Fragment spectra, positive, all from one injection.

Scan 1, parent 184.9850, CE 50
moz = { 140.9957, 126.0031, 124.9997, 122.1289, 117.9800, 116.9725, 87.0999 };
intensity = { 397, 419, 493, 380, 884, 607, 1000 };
Reads as inorganic or metal-containing ion. A better scan would help confirm this. (p = 0.78). RT = 13.3 min

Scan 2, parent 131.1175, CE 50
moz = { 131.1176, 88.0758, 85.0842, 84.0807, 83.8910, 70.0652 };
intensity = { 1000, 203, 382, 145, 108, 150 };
Likely formula C6H14N2O ([M+H]+, ion C6H15N2O+). (p = 0.80). RT = 13.3 min.
Ranked candidates for C6H14N2O [M+H]+: 9% 1-Piperazineethanol, OCCN1CCNCC1; 3% [3-(aminomethyl)-1-methylazetidin-3-yl]methanol, CN1CC(CN)(CO)C1; 88% not listed
Annotated peaks: 131.1176: C6H15N2O+ (precursor); 88.0758: C4H10NO+ (C2H5N lost); 84.0807: C5H10N+ (CH5NO lost); 70.0652: C4H8N+ (C2H7NO lost)

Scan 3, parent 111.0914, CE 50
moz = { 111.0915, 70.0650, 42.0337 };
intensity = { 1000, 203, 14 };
Composition C6H11N2+; not identified further. A better scan would help confirm this. (p = 0.97). RT = 13.3 min.
Annotated peaks: 111.0915: C6H11N2+ (precursor); 70.0650: C4H8N+ (C2H3N lost); 42.0337: C2H4N+ (C4H7N lost)

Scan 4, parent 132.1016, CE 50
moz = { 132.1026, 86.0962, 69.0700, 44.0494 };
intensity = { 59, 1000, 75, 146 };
Likely Leucine, CC(C)CC(N)C(=O)O or a close isomer (C6H13NO2, [M+H]+). (p = 0.82). RT = 13.3 min.
Ranked candidates for C6H13NO2 [M+H]+: 82% Leucine, CC(C)CC(N)C(=O)O; 18% not listed
Annotated peaks: 132.1026: C6H14NO2+ (precursor); 86.0962: C5H12N+ (CH2O2 lost); 69.0700: C5H9+ (CH5NO2 lost); 44.0494: C2H6N+ (C4H8O2 lost)

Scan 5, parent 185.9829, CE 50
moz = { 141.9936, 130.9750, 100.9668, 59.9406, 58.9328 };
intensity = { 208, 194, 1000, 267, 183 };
Tentative composition C4H5NNaO4S+. (p = 0.60). RT = 13.3 min.
Annotated peaks: 141.9936: C3H5NNaO2S+ (CO2 lost); 100.9668: CH2NaO2S+ (C3H3NO2 lost)

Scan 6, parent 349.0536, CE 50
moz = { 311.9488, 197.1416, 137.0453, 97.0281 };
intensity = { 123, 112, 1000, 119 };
Likely Inosine-5'-monophosphate, O=c1nc[nH]c2c1ncn2C1OC(COP(=O)(O)O)C(O)C1O or a close isomer (C10H13N4O8P, [M+H]+). (p = 0.75). RT = 13.3 min.
Ranked candidates for C10H13N4O8P [M+H]+: 49% Inosine-5'-monophosphate, O=c1nc[nH]c2c1ncn2C1OC(COP(=O)(O)O)C(O)C1O; 6% Inosine 2'-phosphate, O=c1nc[nH]c2c1ncn2C1OC(CO)C(O)C1OP(=O)(O)O; 6% O=P(O)(O)OCC1OC(n2cnc3nc(O)ncc32)C(O)C1O; 39% not listed
Annotated peaks: 137.0453: C5H5N4O+; 97.0281: C5H5O2+

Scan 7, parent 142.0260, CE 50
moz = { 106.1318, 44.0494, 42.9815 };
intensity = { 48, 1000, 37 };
Tentatively Ethanolamine phosphate, NCCOP(=O)(O)O (C2H8NO4P, [M+H]+). (p = 0.60). RT = 13.3 min.
Ranked candidates for C2H8NO4P [M+H]+: 60% Ethanolamine phosphate, NCCOP(=O)(O)O; 40% not listed
Annotated peaks: 44.0494: C2H6N+ (H3PO4 lost)

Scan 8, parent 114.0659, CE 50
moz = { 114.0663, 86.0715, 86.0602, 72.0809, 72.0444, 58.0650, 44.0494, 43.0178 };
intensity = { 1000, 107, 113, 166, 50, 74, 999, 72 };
Likely Creatinine, CN1CC(=O)NC1=N (C4H7N3O, [M+H]+). (p = 0.87). RT = 13.3 min.
Ranked candidates for C4H7N3O [M+H]+: 87% Creatinine, CN1CC(=O)NC1=N; 13% not listed
Annotated peaks: 114.0663: C4H8N3O+ (precursor); 86.0715: C3H8N3+ (CO lost); 72.0444: C3H6NO+ (CH2N2 lost); 58.0650: C3H8N+ (CN2O lost); 44.0494: C2H6N+ (C2H2N2O lost); 43.0178: C2H3O+ (C2H5N3 lost)

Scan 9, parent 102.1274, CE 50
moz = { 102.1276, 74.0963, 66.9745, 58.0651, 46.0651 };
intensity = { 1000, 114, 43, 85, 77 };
Likely Triethylamine, CCN(CC)CC (C6H15N, [M+H]+). (p = 0.71). RT = 13.3 min.
Ranked candidates for C6H15N [M+H]+: 71% Triethylamine, CCN(CC)CC; 29% not listed
Annotated peaks: 102.1276: C6H16N+ (precursor); 74.0963: C4H12N+ (C2H4 lost); 58.0651: C3H8N+ (C3H8 lost); 46.0651: C2H8N+ (C4H8 lost)

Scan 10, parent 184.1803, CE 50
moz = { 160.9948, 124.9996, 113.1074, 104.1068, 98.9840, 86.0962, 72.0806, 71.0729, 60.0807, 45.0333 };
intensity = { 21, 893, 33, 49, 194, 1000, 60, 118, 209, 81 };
Tentative composition C10H22N3+. (p = 0.84) The spectrum may be mixed. RT = 13.3 min.
Annotated peaks: 86.0962: C5H12N+ (C5H10N2 lost); 72.0806: C4H10N+; 60.0807: C3H10N+

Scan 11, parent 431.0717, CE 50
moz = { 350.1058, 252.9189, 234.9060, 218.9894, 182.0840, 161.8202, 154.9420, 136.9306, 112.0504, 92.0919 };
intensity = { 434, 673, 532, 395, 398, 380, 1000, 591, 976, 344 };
Reads as inorganic or metal-containing ion. A better scan would help confirm this. (p = 0.78). RT = 13.3 min

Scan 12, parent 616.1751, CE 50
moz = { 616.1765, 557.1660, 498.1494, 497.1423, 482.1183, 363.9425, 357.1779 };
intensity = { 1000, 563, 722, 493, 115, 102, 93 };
Candidate ion formulas, none certain: C24H36NNaO14P+ (score 0.20, explains 100%). RT = 13.3 min

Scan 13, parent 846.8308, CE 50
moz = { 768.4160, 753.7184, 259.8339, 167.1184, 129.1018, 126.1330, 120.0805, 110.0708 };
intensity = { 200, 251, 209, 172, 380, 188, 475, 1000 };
By mass alone: 129.1018 C6H13N2O+, 120.0805 C8H10N+, 110.0708 C5H8N3+. Commonly read as 120.0805 (phenylalanine immonium), 110.0708 (histidine immonium), though other structures fit. The spectrum may be mixed. RT = 13.3 min

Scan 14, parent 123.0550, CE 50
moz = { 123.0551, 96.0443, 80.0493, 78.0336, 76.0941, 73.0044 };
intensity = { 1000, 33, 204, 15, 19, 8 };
Likely Nicotinamide, NC(=O)c1cccnc1 (C6H6N2O, [M+H]+). (p = 0.70). RT = 13.3 min.
Ranked candidates for C6H6N2O [M+H]+: 70% Nicotinamide, NC(=O)c1cccnc1; 30% not listed
Annotated peaks: 123.0551: C6H7N2O+ (precursor); 96.0443: C5H6NO+ (HCN lost); 80.0493: C5H6N+ (HNCO lost); 78.0336: C5H4N+ (CH3NO lost)

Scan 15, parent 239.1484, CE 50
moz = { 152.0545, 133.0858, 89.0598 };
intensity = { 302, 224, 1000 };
Likely formula C10H22O6 ([M+H]+, ion C10H23O6+). (p = 0.72). RT = 13.3 min.
Ranked candidates for C10H22O6 [M+H]+: 45% pentaethylene glycol, OCCOCCOCCOCCOCCO; 55% not listed
Annotated peaks: 133.0858: C6H13O3+; 89.0598: C4H9O2+

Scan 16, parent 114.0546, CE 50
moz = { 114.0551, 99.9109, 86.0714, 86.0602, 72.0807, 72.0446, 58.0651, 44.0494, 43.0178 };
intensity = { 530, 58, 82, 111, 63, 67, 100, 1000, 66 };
Composition C5H8NO2+; not identified further. (p = 1.00) The spectrum may be mixed. RT = 13.3 min.
Ranked candidates: 27% N-acetylalanine, CC(=O)NC(C)C(=O)O as [M+H-H2O]+; 4% 1-methylpyrrole-2,4-diol, Cn1cc(O)cc1O as [M+H]+; 69% not listed
Annotated peaks: 114.0551: C5H8NO2+ (precursor); 86.0602: C4H8NO+ (CO lost); 72.0446: C3H6NO+ (C2H2O lost); 58.0651: C3H8N+ (C2O2 lost); 44.0494: C2H6N+ (C3H2O2 lost); 43.0178: C2H3O+ (C3H5NO lost)

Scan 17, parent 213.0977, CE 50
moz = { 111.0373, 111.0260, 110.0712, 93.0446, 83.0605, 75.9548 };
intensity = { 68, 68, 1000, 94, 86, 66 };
[M+H]+ of C8H12N4O3; a weak lead is Histidylglycine, NC(Cc1c[nH]cn1)C(=O)NCC(=O)O or something close to it. Class: Carboxylic acids and derivatives. (p = 0.70). RT = 13.3 min.
Ranked candidates for C8H12N4O3 [M+H]+: 70% Histidylglycine, NC(Cc1c[nH]cn1)C(=O)NCC(=O)O; 30% not listed
Annotated peaks: 110.0712: C5H8N3+; 93.0446: C5H5N2+; 83.0605: C4H7N2+

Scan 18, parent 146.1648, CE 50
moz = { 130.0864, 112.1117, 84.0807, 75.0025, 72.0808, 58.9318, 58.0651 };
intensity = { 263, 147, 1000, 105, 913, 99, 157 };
Composition C7H20N3+; not identified further. Some main peaks are unassigned, so the spectrum may be mixed. RT = 13.3 min

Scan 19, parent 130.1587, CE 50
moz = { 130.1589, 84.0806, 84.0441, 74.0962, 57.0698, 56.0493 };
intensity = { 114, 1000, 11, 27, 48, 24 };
Tentative composition C8H20N+. Some main peaks are unassigned, so the spectrum may be mixed. The spectrum may be mixed. RT = 13.4 min

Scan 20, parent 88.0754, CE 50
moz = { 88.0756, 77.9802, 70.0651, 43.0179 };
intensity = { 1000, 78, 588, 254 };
Likely formula C4H9NO ([M+H]+, ion C4H10NO+). (p = 0.83). RT = 13.4 min.
Ranked candidates for C4H9NO [M+H]+: 24% 2-(1-Aziridinyl)ethanol, OCCN1CC1; 76% not listed
Annotated peaks: 88.0756: C4H10NO+ (precursor); 70.0651: C4H8N+ (H2O lost); 43.0179: C2H3O+ (C2H7N lost)

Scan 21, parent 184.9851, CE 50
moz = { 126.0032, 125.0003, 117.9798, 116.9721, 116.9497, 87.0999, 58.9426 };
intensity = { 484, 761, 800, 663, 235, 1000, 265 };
Reads as inorganic or metal-containing ion. A better scan would help confirm this. (p = 0.78) The spectrum may be mixed. RT = 13.4 min

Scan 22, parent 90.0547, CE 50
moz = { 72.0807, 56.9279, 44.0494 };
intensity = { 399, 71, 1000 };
Likely formula C3H7NO2 ([M+H]+, ion C3H8NO2+). (p = 0.76). RT = 13.4 min.
Ranked candidates for C3H7NO2 [M+H]+: 14% Sarcosine, CNCC(=O)O; 86% not listed
Annotated peaks: 44.0494: C2H6N+ (CH2O2 lost)

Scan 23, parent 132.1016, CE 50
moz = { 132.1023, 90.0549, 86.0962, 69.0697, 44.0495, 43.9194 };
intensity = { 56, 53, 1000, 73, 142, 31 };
Likely Leucine, CC(C)CC(N)C(=O)O or a close isomer (C6H13NO2, [M+H]+). Class: Carboxylic acids and derivatives. (p = 0.82). RT = 13.4 min.
Ranked candidates for C6H13NO2 [M+H]+: 82% Leucine, CC(C)CC(N)C(=O)O; 18% not listed
Annotated peaks: 132.1023: C6H14NO2+ (precursor); 90.0549: C3H8NO2+ (C3H6 lost); 86.0962: C5H12N+ (CH2O2 lost); 69.0697: C5H9+ (CH5NO2 lost); 44.0495: C2H6N+ (C4H8O2 lost)

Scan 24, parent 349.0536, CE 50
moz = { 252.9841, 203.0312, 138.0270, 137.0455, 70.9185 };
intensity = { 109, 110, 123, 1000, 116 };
[M+H]+ of C10H13N4O8P; a weak lead is Inosine-5'-monophosphate, O=c1nc[nH]c2c1ncn2C1OC(COP(=O)(O)O)C(O)C1O or something close to it. (p = 0.67). RT = 13.4 min.
Ranked candidates for C10H13N4O8P [M+H]+: 43% Inosine-5'-monophosphate, O=c1nc[nH]c2c1ncn2C1OC(COP(=O)(O)O)C(O)C1O; 3% Inosine 2'-phosphate, O=c1nc[nH]c2c1ncn2C1OC(CO)C(O)C1OP(=O)(O)O; 54% not listed
Annotated peaks: 137.0455: C5H5N4O+

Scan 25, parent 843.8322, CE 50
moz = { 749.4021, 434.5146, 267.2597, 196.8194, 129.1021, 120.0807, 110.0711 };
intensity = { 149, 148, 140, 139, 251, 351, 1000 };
By mass alone: 129.1021 C6H13N2O+, 120.0807 C8H10N+, 110.0711 C5H8N3+. Commonly read as 120.0807 (phenylalanine immonium), 110.0711 (histidine immonium), though other structures fit. The spectrum may be mixed. RT = 13.4 min

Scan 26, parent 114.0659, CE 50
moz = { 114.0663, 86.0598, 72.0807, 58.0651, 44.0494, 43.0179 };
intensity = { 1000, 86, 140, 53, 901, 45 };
Likely Creatinine, CN1CC(=O)NC1=N (C4H7N3O, [M+H]+). (p = 0.87). RT = 13.4 min.
Ranked candidates for C4H7N3O [M+H]+: 87% Creatinine, CN1CC(=O)NC1=N; 13% not listed
Annotated peaks: 114.0663: C4H8N3O+ (precursor); 58.0651: C3H8N+ (CN2O lost); 44.0494: C2H6N+ (C2H2N2O lost); 43.0179: C2H3O+ (C2H5N3 lost)

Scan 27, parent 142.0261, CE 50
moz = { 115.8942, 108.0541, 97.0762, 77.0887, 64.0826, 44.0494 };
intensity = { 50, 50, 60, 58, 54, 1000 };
Tentatively Ethanolamine phosphate, NCCOP(=O)(O)O (C2H8NO4P, [M+H]+). (p = 0.69). RT = 13.4 min.
Ranked candidates for C2H8NO4P [M+H]+: 69% Ethanolamine phosphate, NCCOP(=O)(O)O; 31% not listed
Annotated peaks: 44.0494: C2H6N+ (H3PO4 lost)

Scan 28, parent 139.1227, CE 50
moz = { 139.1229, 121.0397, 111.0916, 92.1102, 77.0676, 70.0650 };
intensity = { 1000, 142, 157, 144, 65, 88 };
Composition C8H15N2+; not identified further. RT = 13.4 min

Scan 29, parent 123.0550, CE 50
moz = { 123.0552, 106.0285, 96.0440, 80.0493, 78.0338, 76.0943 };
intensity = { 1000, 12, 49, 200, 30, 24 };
Likely Nicotinamide, NC(=O)c1cccnc1 (C6H6N2O, [M+H]+). (p = 0.71). RT = 13.4 min.
Ranked candidates for C6H6N2O [M+H]+: 71% Nicotinamide, NC(=O)c1cccnc1; 29% not listed
Annotated peaks: 123.0552: C6H7N2O+ (precursor); 106.0285: C6H4NO+ (NH3 lost); 96.0440: C5H6NO+ (HCN lost); 80.0493: C5H6N+ (HNCO lost); 78.0338: C5H4N+ (CH3NO lost)

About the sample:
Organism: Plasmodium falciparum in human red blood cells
Instrument: Thermo Orbitrap Exploris 240
Strain: PfD7-GFP
Health: infected
Time: 12 h
Material: red blood cells
Treatment: vehicle (DMSO)
Sample: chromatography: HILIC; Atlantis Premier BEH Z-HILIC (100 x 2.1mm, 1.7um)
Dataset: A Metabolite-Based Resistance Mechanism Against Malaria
